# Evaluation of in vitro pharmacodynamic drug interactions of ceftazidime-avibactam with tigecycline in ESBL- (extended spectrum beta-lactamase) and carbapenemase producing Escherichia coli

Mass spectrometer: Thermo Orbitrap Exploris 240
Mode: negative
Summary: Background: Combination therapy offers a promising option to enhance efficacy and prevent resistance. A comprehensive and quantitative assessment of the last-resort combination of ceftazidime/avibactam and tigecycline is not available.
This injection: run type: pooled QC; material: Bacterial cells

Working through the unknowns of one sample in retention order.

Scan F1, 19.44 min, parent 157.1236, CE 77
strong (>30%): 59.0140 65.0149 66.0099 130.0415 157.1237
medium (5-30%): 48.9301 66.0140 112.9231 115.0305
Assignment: C9H17O2-; most likely C9H18O2 as [M-H]-. No structure assigned. The spectrum may be mixed.

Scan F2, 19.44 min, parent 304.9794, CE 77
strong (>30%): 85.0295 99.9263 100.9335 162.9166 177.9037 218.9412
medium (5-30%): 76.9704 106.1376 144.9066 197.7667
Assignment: Likely inorganic or metal-containing ion.

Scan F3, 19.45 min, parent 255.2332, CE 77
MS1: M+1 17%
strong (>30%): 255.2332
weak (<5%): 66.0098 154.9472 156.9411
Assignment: Tentative composition C16H31O2-.

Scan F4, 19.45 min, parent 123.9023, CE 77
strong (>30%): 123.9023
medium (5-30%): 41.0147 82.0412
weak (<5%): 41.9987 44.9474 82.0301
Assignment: No annotation. The spectrum may be mixed.

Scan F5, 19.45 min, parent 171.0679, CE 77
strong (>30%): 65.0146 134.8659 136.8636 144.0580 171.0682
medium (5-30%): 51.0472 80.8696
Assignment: Composition C9H7N4-; not identified further. This scan alone may not settle the call. The spectrum may be mixed.

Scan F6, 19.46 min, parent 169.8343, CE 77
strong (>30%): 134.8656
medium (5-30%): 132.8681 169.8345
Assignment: Likely inorganic or metal-containing ion. This scan alone may not settle the call.

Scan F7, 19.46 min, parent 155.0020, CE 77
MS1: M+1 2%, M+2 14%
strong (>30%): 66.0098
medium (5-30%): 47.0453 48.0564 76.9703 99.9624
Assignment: Tentative composition C3H7O5S-. This scan alone may not settle the call. Some main peaks are unassigned, so the spectrum may be mixed.

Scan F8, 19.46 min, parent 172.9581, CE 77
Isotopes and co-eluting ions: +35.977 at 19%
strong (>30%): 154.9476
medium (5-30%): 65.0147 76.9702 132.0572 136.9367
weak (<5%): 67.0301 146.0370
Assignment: Tentative composition C2H5O5S2-. This scan alone may not settle the call.
Peak formulas, by exact mass: 154.9476 C2H3O4S2- loss of H2O; 136.9367 C2HO3S2- loss of 2 H2O; 76.9702 CHO2S- loss of CH4O3S
